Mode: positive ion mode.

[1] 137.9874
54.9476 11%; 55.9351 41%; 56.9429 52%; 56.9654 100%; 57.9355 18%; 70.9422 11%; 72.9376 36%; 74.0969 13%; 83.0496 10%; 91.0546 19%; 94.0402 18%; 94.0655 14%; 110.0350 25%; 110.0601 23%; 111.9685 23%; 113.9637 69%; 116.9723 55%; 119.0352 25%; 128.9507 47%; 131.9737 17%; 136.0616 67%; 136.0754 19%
Reads as inorganic or metal-containing ion. A better scan would help confirm this. Elutes at 6.3 min.

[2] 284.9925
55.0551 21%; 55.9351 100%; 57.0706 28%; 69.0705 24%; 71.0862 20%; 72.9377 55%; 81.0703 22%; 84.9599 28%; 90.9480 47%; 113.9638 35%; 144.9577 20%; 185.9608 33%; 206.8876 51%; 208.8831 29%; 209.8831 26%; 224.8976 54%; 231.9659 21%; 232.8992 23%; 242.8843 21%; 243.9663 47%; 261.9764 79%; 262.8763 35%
Reads as inorganic or metal-containing ion. Elutes at 6.3 min.

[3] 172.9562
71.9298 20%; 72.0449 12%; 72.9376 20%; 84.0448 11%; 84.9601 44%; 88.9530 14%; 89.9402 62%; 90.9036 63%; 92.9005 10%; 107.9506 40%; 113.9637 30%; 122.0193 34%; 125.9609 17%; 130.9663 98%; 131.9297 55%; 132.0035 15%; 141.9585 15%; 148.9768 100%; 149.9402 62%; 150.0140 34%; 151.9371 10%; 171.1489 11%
Reads as inorganic or metal-containing ion. Elutes at 6.3 min.

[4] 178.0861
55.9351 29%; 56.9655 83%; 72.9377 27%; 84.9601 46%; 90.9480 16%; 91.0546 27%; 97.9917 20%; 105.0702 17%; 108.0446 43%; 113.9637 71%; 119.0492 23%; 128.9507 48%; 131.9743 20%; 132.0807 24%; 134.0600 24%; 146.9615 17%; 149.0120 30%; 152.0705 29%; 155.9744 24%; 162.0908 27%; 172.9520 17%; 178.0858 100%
Tentative composition C10H12NO2+. Some main peaks are unassigned, so the spectrum may be mixed. Elutes at 6.3 min.

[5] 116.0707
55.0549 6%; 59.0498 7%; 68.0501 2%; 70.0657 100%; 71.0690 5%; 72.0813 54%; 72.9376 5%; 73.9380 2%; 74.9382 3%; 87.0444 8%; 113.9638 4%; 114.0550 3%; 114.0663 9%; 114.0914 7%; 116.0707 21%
[M+H]+ of C5H9NO2; best candidate, uncertain: Proline, O=C(O)C1CCCN1. Likely class: Carboxylic acids and derivatives. Elutes at 6.3 min.
Ranked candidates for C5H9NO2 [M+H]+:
  Proline, O=C(O)C1CCCN1, p=68%
  2-imino-3-methylbutanoic acid, CC(C)C(=N)C(=O)O, p=4%
  2-(prop-1-enylamino)acetic acid, CC=CNCC(=O)O, p=3%
  something else, p=25%

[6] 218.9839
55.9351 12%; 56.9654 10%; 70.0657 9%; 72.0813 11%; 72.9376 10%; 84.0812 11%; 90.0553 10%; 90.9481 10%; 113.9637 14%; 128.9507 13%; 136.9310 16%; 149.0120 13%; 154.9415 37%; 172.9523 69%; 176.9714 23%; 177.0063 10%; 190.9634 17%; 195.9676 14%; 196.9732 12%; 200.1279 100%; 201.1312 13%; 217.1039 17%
Reads as inorganic or metal-containing ion. A better scan would help confirm this. Elutes at 6.3 min.

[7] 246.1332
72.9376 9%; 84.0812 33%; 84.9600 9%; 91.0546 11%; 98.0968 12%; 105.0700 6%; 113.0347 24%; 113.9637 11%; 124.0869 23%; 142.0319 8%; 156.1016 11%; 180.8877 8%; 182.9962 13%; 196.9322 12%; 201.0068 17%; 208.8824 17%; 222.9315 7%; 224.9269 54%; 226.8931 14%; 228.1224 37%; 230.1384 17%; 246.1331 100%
Tentative composition C11H20NO5+. The call may need more than this one scan. Elutes at 6.3 min.

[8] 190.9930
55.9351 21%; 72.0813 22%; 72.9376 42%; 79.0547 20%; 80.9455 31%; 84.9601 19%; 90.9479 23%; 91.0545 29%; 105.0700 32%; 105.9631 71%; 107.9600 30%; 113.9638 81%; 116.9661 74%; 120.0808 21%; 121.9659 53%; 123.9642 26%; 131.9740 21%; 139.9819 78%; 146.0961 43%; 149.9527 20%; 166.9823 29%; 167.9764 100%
Reads as inorganic or metal-containing ion. Elutes at 6.3 min.

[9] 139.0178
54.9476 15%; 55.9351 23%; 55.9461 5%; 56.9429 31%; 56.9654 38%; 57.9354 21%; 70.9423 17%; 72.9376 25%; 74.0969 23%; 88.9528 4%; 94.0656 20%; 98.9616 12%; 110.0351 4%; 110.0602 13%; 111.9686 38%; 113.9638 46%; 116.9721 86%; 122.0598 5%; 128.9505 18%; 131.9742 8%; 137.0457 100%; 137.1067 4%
Reads as inorganic or metal-containing ion. A better scan would help confirm this. Elutes at 6.3 min.

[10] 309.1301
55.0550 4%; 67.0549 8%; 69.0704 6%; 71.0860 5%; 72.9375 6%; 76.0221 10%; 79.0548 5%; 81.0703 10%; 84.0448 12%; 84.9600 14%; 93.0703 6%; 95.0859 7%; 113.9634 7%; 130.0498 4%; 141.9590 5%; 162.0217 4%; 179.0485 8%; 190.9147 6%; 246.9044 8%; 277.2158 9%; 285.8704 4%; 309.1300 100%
Tentative composition C12H17N6O4+. Another ion of the same compound would help confirm this. Elutes at 6.3 min.

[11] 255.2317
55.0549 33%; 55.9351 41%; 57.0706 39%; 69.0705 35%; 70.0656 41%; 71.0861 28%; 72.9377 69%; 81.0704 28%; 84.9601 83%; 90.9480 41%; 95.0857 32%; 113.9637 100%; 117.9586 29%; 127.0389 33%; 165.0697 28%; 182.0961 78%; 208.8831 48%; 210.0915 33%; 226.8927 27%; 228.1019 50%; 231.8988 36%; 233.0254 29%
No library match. No confident formula. Low-mass fragments fit 95.0857 C7H11+, 81.0704 C6H9+, 69.0705 C5H9+, 57.0706 C4H9+, 55.0549 C4H7+. Elutes at 6.3 min.

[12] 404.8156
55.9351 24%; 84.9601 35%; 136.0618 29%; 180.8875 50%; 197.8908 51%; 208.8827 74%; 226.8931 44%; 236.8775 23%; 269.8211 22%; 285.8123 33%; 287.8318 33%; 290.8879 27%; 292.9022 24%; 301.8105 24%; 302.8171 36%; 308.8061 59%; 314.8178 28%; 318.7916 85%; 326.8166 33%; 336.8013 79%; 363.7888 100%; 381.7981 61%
Reads as inorganic or metal-containing ion. Elutes at 6.3 min.

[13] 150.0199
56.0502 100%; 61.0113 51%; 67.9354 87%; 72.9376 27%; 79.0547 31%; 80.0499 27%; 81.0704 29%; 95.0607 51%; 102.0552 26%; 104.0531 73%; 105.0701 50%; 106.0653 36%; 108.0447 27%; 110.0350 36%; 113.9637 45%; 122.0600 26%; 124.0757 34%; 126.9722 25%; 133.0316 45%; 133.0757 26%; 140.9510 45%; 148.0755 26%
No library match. No confident formula. Elutes at 6.3 min.

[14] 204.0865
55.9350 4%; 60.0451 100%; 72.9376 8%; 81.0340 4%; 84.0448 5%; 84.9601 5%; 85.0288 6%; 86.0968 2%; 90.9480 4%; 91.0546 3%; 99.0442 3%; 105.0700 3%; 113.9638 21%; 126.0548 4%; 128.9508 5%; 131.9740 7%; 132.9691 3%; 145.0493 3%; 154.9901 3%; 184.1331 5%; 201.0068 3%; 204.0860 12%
Ion formula C8H14NO5+; adduct and structure open. A better scan would help confirm this. Elutes at 6.3 min.
Ranked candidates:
  N-Acetyl-glucopyranosylamine, CC(=O)NC1OC(CO)C(O)C(O)C1O as [M+H-H2O]+, p=7%
  CC1=NC2C(O1)OC(CO)C(O)C2O as [M+H]+, p=3%
  CC(=O)NC1C2OCC(O2)C(O)C1O as [M+H]+, p=3%
  something else, p=87%

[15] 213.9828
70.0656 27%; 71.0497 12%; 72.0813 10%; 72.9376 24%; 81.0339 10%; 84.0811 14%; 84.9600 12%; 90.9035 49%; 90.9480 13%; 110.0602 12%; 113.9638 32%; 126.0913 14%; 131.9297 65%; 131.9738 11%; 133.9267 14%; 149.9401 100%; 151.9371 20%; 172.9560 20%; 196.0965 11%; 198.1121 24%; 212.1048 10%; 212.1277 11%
Reads as inorganic or metal-containing ion. A better scan would help confirm this. Elutes at 6.4 min.

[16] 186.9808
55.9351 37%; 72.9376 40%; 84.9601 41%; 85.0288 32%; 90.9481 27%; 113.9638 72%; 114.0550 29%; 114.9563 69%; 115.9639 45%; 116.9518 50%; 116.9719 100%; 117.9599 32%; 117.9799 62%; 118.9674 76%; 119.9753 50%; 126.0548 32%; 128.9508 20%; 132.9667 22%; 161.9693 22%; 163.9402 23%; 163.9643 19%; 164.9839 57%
Reads as inorganic or metal-containing ion. Elutes at 6.4 min.

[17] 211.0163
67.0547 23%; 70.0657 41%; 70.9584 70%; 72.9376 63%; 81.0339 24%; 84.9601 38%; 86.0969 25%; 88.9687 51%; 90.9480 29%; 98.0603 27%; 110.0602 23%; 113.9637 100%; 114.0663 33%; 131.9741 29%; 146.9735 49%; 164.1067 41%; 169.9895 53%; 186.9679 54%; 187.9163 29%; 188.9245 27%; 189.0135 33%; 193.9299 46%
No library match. No confident formula. Low-mass fragments fit 81.0339 C5H5O+, 67.0547 C5H7+. Elutes at 6.4 min.

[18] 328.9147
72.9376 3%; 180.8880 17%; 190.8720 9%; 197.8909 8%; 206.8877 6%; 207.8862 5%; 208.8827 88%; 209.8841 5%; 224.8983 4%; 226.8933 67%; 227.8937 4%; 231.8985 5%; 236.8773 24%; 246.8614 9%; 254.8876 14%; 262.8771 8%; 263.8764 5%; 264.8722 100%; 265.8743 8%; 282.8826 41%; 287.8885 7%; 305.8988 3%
Reads as inorganic or metal-containing ion. Elutes at 6.4 min.

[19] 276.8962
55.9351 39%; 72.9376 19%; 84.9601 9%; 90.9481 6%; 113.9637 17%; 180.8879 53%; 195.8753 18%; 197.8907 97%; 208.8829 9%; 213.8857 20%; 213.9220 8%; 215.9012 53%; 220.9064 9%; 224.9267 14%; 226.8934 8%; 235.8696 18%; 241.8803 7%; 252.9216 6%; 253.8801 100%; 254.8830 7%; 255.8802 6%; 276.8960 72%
Reads as inorganic or metal-containing ion. Elutes at 6.4 min.

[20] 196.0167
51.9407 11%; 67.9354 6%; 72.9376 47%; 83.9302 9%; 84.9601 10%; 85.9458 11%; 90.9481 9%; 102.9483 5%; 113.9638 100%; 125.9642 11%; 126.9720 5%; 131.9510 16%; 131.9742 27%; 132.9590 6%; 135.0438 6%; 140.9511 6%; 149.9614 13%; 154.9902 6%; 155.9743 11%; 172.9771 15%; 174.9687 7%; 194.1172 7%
Reads as inorganic or metal-containing ion. Elutes at 6.4 min.

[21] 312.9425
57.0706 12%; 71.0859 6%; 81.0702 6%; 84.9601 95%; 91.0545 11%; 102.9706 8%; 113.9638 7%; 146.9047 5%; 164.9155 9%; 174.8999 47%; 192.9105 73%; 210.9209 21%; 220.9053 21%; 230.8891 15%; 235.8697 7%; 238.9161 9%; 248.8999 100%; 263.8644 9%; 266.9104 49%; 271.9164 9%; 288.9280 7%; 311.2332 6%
Reads as inorganic or metal-containing ion. Elutes at 6.4 min.

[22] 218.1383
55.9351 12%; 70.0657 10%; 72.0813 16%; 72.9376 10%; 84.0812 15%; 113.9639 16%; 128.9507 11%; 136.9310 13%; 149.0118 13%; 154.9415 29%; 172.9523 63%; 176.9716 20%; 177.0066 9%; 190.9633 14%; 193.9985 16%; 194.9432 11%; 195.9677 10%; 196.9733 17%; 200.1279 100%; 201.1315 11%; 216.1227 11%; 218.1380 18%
Tentative composition C10H20NO4+. Some main peaks are unassigned, so the spectrum may be mixed. Elutes at 6.4 min.

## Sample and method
Species: Mus musculus
MS platform: Q Exactive Plus
Health: healthy
Material: liver
Treatment: uninfected, no treatment
Time: 17 days after infection
Method: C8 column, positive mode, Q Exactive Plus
Strain: C3H/HeJ
Dataset: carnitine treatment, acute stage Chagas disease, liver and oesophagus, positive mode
